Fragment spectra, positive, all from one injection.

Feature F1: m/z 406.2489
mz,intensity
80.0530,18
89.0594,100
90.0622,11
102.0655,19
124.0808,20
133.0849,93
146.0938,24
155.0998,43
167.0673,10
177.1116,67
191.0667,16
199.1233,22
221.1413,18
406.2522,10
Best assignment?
Small ions: 102.0655 C3H8N3O+, 89.0594 C4H9O2+. Possible markers: 89.0594 (polyethylene glycol unit). tR 186 s.

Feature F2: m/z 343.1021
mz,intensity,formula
109.0974,5,
133.0681,6,
137.0600,26,C8H9O2+
155.1055,10,C9H15O2+
163.0730,6,
181.0493,100,C9H9O4+
182.0487,8,
199.0585,13,C9H11O5+
236.0846,6,
237.0931,8,
251.1049,6,
297.1111,15,
325.0918,27,C15H17O8+
343.1014,15,C15H19O9+ (precursor)
What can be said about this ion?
Ion formula probably C15H19O9+. Estimated probability 0.82. tR 187 s.

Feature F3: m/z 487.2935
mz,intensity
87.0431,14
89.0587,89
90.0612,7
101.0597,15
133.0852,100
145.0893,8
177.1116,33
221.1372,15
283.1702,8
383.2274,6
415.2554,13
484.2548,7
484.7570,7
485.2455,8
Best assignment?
Small ions: 133.0852 C6H13O3+, 101.0597 C5H9O2+, 89.0587 C4H9O2+, 87.0431 C4H7O2+. Possible markers: 133.0852 (polyethylene glycol unit), 89.0587 (polyethylene glycol unit). tR 187 s.

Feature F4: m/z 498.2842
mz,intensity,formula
89.0593,23,
133.0865,17,
151.0386,100,C8H7O3+
152.0426,6,
153.0540,9,C8H9O3+
169.0505,13,C11H7NO+•
177.1142,9,
185.0817,34,C12H11NO+•
186.0835,7,
295.0815,12,C17H13NO4+•
313.0931,13,C17H15NO5+•
393.2129,6,
495.2534,8,
498.2850,5,C29H40NO6+ (precursor)
Best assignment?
Ion formula probably C29H40NO6+. A better scan would help confirm this. Estimated probability 0.72. tR 188 s.

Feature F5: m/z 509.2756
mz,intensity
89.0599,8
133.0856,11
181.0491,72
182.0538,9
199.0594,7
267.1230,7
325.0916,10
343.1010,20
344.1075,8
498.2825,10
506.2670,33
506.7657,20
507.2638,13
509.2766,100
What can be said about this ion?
Small ions: 133.0856 C6H13O3+, 89.0599 C4H9O2+. Possible markers: 133.0856 (polyethylene glycol unit). tR 188 s.

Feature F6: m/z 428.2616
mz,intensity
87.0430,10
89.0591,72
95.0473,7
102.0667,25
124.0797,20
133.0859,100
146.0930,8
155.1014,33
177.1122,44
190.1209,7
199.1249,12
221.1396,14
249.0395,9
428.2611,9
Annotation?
Small ions: 133.0859 C6H13O3+, 89.0591 C4H9O2+, 87.0430 C4H7O2+. Possible markers: 133.0859 (polyethylene glycol unit), 89.0591 (polyethylene glycol unit). tR 189 s.

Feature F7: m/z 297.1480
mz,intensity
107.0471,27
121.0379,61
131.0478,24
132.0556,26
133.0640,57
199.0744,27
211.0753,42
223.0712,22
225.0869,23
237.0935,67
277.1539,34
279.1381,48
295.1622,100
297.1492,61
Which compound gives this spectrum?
No annotation. tR 189 s.

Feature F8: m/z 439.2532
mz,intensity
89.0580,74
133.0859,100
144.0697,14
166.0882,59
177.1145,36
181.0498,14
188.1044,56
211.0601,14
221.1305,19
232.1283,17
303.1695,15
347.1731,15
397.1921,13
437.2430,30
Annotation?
Small ions: 133.0859 C6H13O3+. Possible markers: 133.0859 (polyethylene glycol unit). tR 189 s.

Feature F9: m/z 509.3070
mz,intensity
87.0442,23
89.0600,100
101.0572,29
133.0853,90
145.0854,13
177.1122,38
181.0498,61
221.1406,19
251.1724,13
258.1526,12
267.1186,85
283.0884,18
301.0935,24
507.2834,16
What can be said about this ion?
Small ions: 145.0854 C7H13O3+, 133.0853 C6H13O3+, 89.0600 C4H9O2+, 87.0442 C4H7O2+. Possible markers: 133.0853 (polyethylene glycol unit), 89.0600 (polyethylene glycol unit). tR 190 s.

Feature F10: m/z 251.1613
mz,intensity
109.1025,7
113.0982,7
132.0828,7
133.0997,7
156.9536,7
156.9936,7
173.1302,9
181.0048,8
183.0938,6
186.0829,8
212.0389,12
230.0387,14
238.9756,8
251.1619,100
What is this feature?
Ion formula probably C13H24NaO3+. A better scan would help confirm this. tR 191 s.

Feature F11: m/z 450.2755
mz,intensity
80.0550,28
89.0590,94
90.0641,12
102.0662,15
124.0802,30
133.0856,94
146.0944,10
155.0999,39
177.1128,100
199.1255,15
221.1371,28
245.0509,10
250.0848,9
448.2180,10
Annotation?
Small ions: 133.0856 C6H13O3+, 89.0590 C4H9O2+. Possible markers: 133.0856 (polyethylene glycol unit), 89.0590 (polyethylene glycol unit). tR 192 s.

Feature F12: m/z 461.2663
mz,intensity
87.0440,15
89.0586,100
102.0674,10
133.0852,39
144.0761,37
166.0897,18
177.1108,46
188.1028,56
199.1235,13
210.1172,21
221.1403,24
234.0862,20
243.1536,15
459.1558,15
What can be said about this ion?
Small ions: 144.0761 C5H10N3O2+, 133.0852 C6H13O3+, 87.0440 C4H7O2+. Possible markers: 133.0852 (polyethylene glycol unit). tR 192 s.

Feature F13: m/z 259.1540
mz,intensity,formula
81.0689,6,C6H9+
83.0827,5,
97.1009,12,C7H13+
123.0405,9,
125.0963,6,C8H13O+
142.0673,5,
152.0391,5,
167.0614,5,
197.1184,10,
203.1355,5,
215.1276,46,C11H19O4+
229.0927,6,
230.0487,5,
259.1530,100,C13H23O5+ (precursor)
Annotation?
Ion formula probably C13H23O5+. Estimated probability 0.79. tR 192 s.
Ranked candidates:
- C=COC(=O)CCCCCCCC(=O)OCCO as [M+H]+ (in silico) (0.05)
- 2-hydroxyethyl 3-(1,4-dioxaspiro[4.5]decan-6-yl)propanoate, O=C(CCC1CCCCC12OCCO2)OCCO as [M+H]+ (0.05)
- bis(2-hydroxyethyl) nonanedioate, O=C(CCCCCCCC(=O)OCCO)OCCO as [M+H-H2O]+ (0.04)
- not listed (0.86)

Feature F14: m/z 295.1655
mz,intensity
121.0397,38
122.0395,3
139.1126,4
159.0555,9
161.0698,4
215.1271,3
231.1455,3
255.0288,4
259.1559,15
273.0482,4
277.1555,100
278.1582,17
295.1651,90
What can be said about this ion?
Ion formula probably C15H23N2O4+. A better scan would help confirm this. tR 193 s.

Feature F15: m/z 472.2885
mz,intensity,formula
87.0444,7,C4H7O2+
89.0589,64,C4H9O2+
102.0672,11,
124.0797,15,
133.0850,100,C6H13O3+
146.0959,14,C10H12N+
155.0991,50,
177.1108,70,C8H17O4+
199.1250,17,
221.1399,33,C13H19NO2+•
243.1501,8,
265.1632,8,C12H25O6+
469.2673,5,
470.2458,5,
What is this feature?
Ion formula probably C24H42NO8+. A better scan would help confirm this. Estimated probability 0.67. tR 194 s.

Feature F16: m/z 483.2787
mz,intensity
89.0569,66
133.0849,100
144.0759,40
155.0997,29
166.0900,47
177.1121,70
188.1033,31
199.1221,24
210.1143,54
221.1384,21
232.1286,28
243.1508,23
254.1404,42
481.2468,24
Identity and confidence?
Small ions: 144.0759 C5H10N3O2+. tR 194 s.

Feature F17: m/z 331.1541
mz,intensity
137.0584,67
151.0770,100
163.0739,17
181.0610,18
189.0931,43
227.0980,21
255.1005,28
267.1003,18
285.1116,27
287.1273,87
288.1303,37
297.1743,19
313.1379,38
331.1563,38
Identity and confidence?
Likely formula C19H22O5 ([M+H]+, ion C19H23O5+). Much of the strong signal is not assigned to this ion. tR 194 s.

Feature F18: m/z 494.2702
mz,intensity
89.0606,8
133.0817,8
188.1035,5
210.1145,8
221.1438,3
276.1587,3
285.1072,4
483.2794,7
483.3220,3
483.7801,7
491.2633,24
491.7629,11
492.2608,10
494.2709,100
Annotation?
Ion formula probably C24H41NNaO8+. This ion alone may not settle the call. tR 195 s.

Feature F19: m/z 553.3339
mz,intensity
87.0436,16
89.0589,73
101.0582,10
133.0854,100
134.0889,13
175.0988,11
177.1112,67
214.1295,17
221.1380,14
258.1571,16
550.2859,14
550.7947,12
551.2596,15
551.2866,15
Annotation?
Small ions: 133.0854 C6H13O3+, 89.0589 C4H9O2+, 87.0436 C4H7O2+. Possible markers: 133.0854 (polyethylene glycol unit), 89.0589 (polyethylene glycol unit). tR 195 s.

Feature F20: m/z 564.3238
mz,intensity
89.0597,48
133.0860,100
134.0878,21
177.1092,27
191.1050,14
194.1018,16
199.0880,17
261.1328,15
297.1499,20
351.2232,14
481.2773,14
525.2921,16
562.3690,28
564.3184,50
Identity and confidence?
Small ions: 133.0860 C6H13O3+, 89.0597 C4H9O2+. Possible markers: 133.0860 (polyethylene glycol unit), 89.0597 (polyethylene glycol unit). tR 195 s.

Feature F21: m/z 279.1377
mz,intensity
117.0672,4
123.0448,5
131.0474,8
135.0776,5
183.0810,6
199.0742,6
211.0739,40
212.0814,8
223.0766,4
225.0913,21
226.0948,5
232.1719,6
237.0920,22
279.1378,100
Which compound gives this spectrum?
Ion formula probably C19H19O2+. A better scan would help confirm this. tR 196 s.

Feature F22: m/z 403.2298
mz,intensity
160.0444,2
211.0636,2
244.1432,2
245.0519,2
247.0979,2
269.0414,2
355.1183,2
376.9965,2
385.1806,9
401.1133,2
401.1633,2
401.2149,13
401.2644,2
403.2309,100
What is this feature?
No annotation. tR 196 s.

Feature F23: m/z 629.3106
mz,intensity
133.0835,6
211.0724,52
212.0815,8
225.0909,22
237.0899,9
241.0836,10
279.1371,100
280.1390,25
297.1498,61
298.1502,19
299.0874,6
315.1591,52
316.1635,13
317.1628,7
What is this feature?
Ion formula probably C38H45O8+. This ion alone may not settle the call. tR 196 s.

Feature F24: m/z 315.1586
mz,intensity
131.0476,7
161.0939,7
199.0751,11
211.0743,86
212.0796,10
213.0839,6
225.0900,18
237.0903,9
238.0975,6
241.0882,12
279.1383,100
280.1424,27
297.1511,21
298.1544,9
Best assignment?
Ion formula C19H23O4+; adduct and structure open. A better scan would help confirm this. tR 197 s.

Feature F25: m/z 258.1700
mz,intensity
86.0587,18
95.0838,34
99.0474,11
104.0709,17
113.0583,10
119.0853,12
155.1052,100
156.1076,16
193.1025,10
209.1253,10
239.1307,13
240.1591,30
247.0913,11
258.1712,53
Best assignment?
Losses from the precursor: H2O to 240.1591. tR 198 s.

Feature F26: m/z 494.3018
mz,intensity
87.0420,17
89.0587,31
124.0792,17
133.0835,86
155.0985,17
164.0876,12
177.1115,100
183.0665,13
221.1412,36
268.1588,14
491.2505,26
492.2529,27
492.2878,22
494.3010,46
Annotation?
Small ions: 89.0587 C4H9O2+. Possible markers: 89.0587 (polyethylene glycol unit). tR 198 s.

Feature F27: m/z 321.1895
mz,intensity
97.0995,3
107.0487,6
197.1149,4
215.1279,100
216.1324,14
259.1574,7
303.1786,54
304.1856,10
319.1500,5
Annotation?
Likely formula C15H28O7 ([M+H]+, ion C15H29O7+). tR 199 s.

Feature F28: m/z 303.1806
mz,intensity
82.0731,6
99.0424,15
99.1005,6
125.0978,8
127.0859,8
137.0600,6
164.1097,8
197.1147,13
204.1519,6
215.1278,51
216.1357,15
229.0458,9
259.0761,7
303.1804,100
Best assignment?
Tentatively Tributyrin (C4:0), CCCC(=O)OCC(COC(=O)CCC)OC(=O)CCC (C15H26O6, [M+H]+). tR 199 s.

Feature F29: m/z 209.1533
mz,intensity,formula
95.0478,3,C6H7O+
109.0643,3,C7H9O+
109.1008,4,C8H13+
119.0897,3,
121.0986,4,
123.0813,4,
123.1152,6,
147.1164,3,C11H15+
149.0949,4,C10H13O+
149.1300,7,
151.1134,8,
165.1270,63,C11H17O+
166.1331,11,
209.1534,100,C13H21O2+ (precursor)
Annotation?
Ion formula C13H21O2+; adduct and structure open. A better scan would help confirm this. Estimated probability 0.96. tR 200 s.
